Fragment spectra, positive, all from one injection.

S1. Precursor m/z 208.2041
strong (>30%): 208.206 [C14H26N+ (precursor)] 96.079 [C6H10N+ (loss of C8H16)]
medium (5-30%): 122.096 [C8H12N+ (loss of C6H14)] 110.095 [C7H12N+ (loss of C7H14)] 109.100 [C8H13+ (loss of C6H13N)] 108.080 [C7H10N+ (loss of C7H16)] 95.083 [C7H11+ (loss of C7H15N)]
weak (<5%): 138.127 [C9H16N+ (loss of C5H10)] 124.111 [C8H14N+ (loss of C6H12)] 109.087 98.096 [C6H12N+ (loss of C8H14)]
Tentatively Koreenceine A, CCCCCCCC=CC1=NCCCC1 or a related isomer (C14H25N, [M+H]+). A better scan would help confirm this. Estimated probability 0.50. Elutes at 7.3 min.
Structure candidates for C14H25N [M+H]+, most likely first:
- Koreenceine A, CCCCCCCC=CC1=NCCCC1 35%
- not listed 65%

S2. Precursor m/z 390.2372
strong (>30%): 277.154 188.143 [C13H18N+] 132.080 [C9H10N+]
medium (5-30%): 390.240 278.157 273.160 [C16H21N2O2+ (loss of C5H11NO2)] 245.164 [C15H21N2O+ (loss of C6H11NO3)] 231.148 [C14H19N2O+ (loss of C7H13NO3)] 189.147 130.064 [C9H8N+] 129.101 [C6H13N2O+] 120.079 [C8H10N+] 105.068 [C8H9+]
weak (<5%): 133.083
Best ion formula, uncertain: C21H32N3O4+. Estimated probability 0.78. Elutes at 6.7 min.

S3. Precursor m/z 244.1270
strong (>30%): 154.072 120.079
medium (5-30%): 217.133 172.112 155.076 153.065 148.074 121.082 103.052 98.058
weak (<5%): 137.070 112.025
Tentative formulas, best first: C10H18N3O4+ 0.19. Precursor loses C3H9NO2 to 153.065. Elutes at 4.4 min.

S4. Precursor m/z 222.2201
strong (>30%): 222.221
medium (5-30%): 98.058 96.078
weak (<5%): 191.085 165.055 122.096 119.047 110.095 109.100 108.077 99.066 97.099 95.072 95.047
Best ion formula, uncertain: C15H28N+. Elutes at 8.2 min.

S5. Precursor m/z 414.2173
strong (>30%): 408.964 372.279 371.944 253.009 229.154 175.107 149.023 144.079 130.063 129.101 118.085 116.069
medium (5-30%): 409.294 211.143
Tentative formulas, best first: C26H28N3O2+ 0.11. By mass alone: 118.085 C5H12NO2+, 116.069 C5H10NO2+. Elutes at 5.6 min.

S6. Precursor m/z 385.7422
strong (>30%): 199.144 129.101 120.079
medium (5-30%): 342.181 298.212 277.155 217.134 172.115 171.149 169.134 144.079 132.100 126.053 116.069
By mass alone: 169.134 C9H17N2O+, 116.069 C5H10NO2+. Elutes at 6.4 min.

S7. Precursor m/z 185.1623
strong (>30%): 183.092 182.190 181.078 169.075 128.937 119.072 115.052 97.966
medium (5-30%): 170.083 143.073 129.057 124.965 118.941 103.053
Best ion formula, uncertain: C10H21N2O+. A better scan would help confirm this. Much of the strong signal is not assigned to this ion. Elutes at 4.5 min.

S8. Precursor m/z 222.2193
strong (>30%): 222.221 [C15H28N+ (precursor)]
medium (5-30%): 96.079 [C6H10N+ (loss of C9H18)] 95.084 [C7H11+ (loss of C8H17N)]
weak (<5%): 182.192 165.054 137.126 121.061 120.081 120.054 110.095 [C7H12N+ (loss of C8H16)] 109.099 [C8H13+ (loss of C7H15N)] 108.081 [C7H10N+ (loss of C8H18)] 98.060 97.086
Best ion formula, uncertain: C15H28N+. Estimated probability 0.57. Elutes at 8.0 min.

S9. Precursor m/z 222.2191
strong (>30%): 222.221 [C15H28N+ (precursor)] 96.079 [C6H10N+ (loss of C9H18)]
medium (5-30%): 110.095 [C7H12N+ (loss of C8H16)] 95.083 [C7H11+ (loss of C8H17N)]
weak (<5%): 137.119 136.110 [C9H14N+ (loss of C6H14)] 122.095 [C8H12N+ (loss of C7H16)] 121.062 120.057 111.098 109.101 [C8H13+ (loss of C7H15N)] 109.087 108.079 [C7H10N+ (loss of C8H18)] 97.084
Best ion formula, uncertain: C15H28N+. A better scan would help confirm this. Estimated probability 0.71. Elutes at 8.0 min.

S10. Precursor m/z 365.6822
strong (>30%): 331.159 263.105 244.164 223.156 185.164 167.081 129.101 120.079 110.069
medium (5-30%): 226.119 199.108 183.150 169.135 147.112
Not annotated. Elutes at 4.4 min.

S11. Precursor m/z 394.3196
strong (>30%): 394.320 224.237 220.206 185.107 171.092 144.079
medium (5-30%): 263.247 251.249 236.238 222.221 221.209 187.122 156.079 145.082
Tentative formulas, best first: C26H40N3+ 0.19. Elutes at 8.9 min.

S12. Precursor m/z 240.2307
strong (>30%): 240.231 [C15H30NO+ (precursor)] 238.254 222.220 [C15H28N+ (loss of H2O)] 96.078 [C6H10N+ (loss of C9H20O)]
medium (5-30%): 236.238 142.122 [C8H16NO+ (loss of C7H14)] 110.095 [C7H12N+ (loss of C8H18O)] 105.067 [C8H9+ (loss of C7H21NO)] 100.072 99.066 98.058 [C5H8NO+ (loss of C10H22)]
weak (<5%): 103.052 97.083
Composition C15H30NO+; not identified further. A better scan would help confirm this. Estimated probability 0.90. Elutes at 8.1 min.

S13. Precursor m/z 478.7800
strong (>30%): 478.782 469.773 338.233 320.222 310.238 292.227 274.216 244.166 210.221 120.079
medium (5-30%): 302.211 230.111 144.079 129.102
Unassigned. Elutes at 7.8 min.

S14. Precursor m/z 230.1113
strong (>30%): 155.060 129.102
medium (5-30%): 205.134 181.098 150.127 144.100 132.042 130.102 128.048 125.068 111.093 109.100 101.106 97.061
By mass alone: 101.106 C5H13N2+. Elutes at 5.3 min.

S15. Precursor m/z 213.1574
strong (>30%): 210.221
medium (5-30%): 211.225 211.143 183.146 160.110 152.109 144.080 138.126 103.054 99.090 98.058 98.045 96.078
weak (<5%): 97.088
Best ion formula, uncertain: C11H21N2O2+. A better scan would help confirm this. Much of the strong signal is not assigned to this ion. Elutes at 4.5 min.

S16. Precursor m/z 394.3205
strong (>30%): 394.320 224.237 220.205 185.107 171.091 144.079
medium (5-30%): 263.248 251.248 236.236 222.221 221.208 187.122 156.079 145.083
Tentative formulas, best first: C26H40N3+ 0.22. Elutes at 8.9 min.

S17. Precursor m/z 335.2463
strong (>30%): 335.247 [C23H31N2+ (precursor)] 210.113 209.107 [C14H13N2+ (loss of C9H18)]
medium (5-30%): 211.120 [C14H15N2+ (loss of C9H16)] 195.091 [C13H11N2+ (loss of C10H20)] 182.084
Best ion formula, uncertain: C23H31N2+. Estimated probability 0.65. Elutes at 9.0 min.

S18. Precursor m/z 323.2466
strong (>30%): 323.248 [C22H31N2+ (precursor)]
medium (5-30%): 210.113 209.108 [C14H13N2+ (loss of C8H18)] 183.091 [C12H11N2+ (loss of C10H20)] 130.063 [C9H8N+ (loss of C13H23N)]
weak (<5%): 320.256 223.123 [C15H15N2+ (loss of C7H16)] 211.121 [C14H15N2+ (loss of C8H16)] 195.092 [C13H11N2+ (loss of C9H20)] 182.083 181.086 180.079 [C13H10N+ (loss of C9H21N)] 155.071 144.079 [C10H10N+ (loss of C12H21N)]
Ion C22H31N2+, likely [M+H]+ of C22H30N2; structure open. Estimated probability 0.71. Elutes at 9.0 min.

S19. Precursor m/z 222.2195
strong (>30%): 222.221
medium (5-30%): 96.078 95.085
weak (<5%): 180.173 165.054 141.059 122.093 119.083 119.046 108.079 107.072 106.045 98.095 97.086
Best ion formula, uncertain: C15H28N+. Elutes at 8.2 min.

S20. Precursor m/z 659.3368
strong (>30%): 245.113
medium (5-30%): 659.338 [C32H47N6O9+ (precursor)] 490.237 489.234 415.233 268.165 246.117 217.133 [C13H17N2O+]
weak (<5%): 392.182 387.238
Likely CC(NC(=O)C(N)C(C)C)C(=O)N1CCCC1C(=O)NC(Cc1ccccc1)C(=O)N1CCCC1C(=O)NC(CCC(=O)O)C(=O)O or a close isomer (C32H46N6O9, [M+H]+). Estimated probability 0.80. Elutes at 4.6 min.
Structure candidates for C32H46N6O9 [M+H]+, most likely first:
- CC(NC(=O)C(N)C(C)C)C(=O)N1CCCC1C(=O)NC(Cc1ccccc1)C(=O)N1CCCC1C(=O)NC(CCC(=O)O)C(=O)O 80%
- not listed 20%

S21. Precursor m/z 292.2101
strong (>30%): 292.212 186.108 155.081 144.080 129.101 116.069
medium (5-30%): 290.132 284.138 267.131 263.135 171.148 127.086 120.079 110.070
By mass alone: 116.069 C5H10NO2+. Elutes at 5.2 min.

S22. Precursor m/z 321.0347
strong (>30%): 321.035 [C14H13N2O3S2+ (precursor)] 275.031 [C13H11N2OS2+ (loss of CH2O2)] 234.004 [C11H8NOS2+ (loss of C3H5NO2)] 217.043
medium (5-30%): 276.034 260.006 243.059 [C13H11N2OS+ (loss of CH2O2S)] 236.002 235.007 218.980 218.046 202.019 140.969 100.950 [C3HS2+]
Ion C14H13N2O3S2+, likely [M+H]+ of C14H12N2O3S2; structure open. Estimated probability 0.80. Elutes at 7.3 min.
Structure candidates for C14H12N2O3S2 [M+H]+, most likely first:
- COc1ccccc1-c1nc(C2=NC(C(=O)O)CS2)cs1 (in silico) 13%
- not listed 87%

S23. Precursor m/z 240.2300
strong (>30%): 240.232 [C15H30NO+ (precursor)] 222.222 [C15H28N+ (loss of H2O)] 99.066
medium (5-30%): 238.253 223.223 110.094 [C7H12N+ (loss of C8H18O)] 109.087 98.059 [C5H8NO+ (loss of C10H22)] 96.079 [C6H10N+ (loss of C9H20O)]
weak (<5%): 166.158 [C11H20N+ (loss of C4H10O)] 112.074 [C6H10NO+ (loss of C9H20)] 105.069 [C8H9+ (loss of C7H21NO)] 100.073 [C5H10NO+ (loss of C10H20)] 95.083 [C7H11+ (loss of C8H19NO)]
Best ion formula, uncertain: C15H30NO+. A better scan would help confirm this. Estimated probability 0.56. Elutes at 7.9 min.

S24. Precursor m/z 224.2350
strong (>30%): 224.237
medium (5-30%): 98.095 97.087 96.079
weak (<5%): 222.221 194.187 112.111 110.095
Tentative formulas, best first: C15H30N+ 0.72. Top candidate: [M+H]+ of C15H29N. Assuming C15H30N+: fragments: 194.187 C13H24N+, 112.111 C7H14N+, 110.095 C7H12N+, 98.095 C6H12N+, 96.079 C6H10N+. Elutes at 8.4 min.

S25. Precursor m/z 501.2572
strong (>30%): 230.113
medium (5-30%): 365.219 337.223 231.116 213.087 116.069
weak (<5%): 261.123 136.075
By mass alone: 116.069 C5H10NO2+. Elutes at 5.4 min.

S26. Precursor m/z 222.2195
strong (>30%): 222.221 [C15H28N+ (precursor)]
medium (5-30%): 96.079 [C6H10N+ (loss of C9H18)] 95.084 [C7H11+ (loss of C8H17N)]
weak (<5%): 206.085 193.195 [C14H25+ (loss of CH3N)] 165.056 130.096 121.062 115.054 108.082 107.085 [C8H11+ (loss of C7H17N)] 103.051 97.099 [C7H13+ (loss of C8H15N)] 97.086
Best ion formula, uncertain: C15H28N+. Estimated probability 0.57. Elutes at 8.0 min.

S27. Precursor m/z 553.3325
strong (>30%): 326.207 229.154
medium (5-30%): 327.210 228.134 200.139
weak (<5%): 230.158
Tentatively CCC(C)C(NC(=O)C(N)CC(N)=O)C(=O)N1CCCC1C(=O)N1CCCC1C(=O)NC(CC(C)C)C(=O)O or a related isomer (C26H44N6O7, [M+H]+). Likely class: Polypeptides. A better scan would help confirm this. Estimated probability 0.52. Elutes at 5.0 min.
Structure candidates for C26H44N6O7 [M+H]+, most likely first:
- CCC(C)C(NC(=O)C(N)CC(N)=O)C(=O)N1CCCC1C(=O)N1CCCC1C(=O)NC(CC(C)C)C(=O)O 28%
- CCC(C)C(NC(=O)C1CCCN1C(=O)C1CCCN1C(=O)C(NC(=O)C(N)CC(N)=O)C(C)CC)C(=O)O (in silico) 8%
- not listed 64%

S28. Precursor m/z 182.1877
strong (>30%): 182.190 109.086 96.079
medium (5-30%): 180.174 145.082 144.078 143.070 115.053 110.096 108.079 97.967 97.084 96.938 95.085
No confident match or formula. Elutes at 6.2 min.

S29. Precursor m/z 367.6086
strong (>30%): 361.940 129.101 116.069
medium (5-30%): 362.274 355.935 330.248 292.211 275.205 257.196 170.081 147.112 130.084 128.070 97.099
By mass alone: 116.069 C5H10NO2+, 97.099 C7H13+. Elutes at 5.2 min.

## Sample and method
Source: Xenorhabdus
MS platform: impact
Study design: UPLC-HRMS screen of 30 entomopathogenic bacterial strains of the genera Xenorhabdus and Photorhabdus. Culture extracts of each strain were measured alongside blanks and medium controls to compare their metabolite profiles.
Preparation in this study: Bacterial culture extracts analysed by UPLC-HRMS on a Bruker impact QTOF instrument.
Study: Xenorhabdus Photorhabdus GoetheUni
